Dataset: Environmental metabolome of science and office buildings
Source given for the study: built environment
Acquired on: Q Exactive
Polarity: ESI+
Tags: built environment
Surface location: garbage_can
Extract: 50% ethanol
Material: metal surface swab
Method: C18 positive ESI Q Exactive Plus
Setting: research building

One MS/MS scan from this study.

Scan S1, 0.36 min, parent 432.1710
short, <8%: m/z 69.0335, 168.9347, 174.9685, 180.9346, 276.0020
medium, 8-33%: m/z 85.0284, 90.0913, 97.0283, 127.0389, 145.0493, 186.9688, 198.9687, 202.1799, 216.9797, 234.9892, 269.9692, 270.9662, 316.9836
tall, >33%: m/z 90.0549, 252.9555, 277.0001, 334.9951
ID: Fragments with one fitting formula: 145.0493 C6H9O4+, 127.0389 C6H7O3+, 97.0283 C5H5O2+, 90.0913 C4H12NO+, 90.0549 C3H8NO2+, 85.0284 C4H5O2+, 69.0335 C4H5O+.
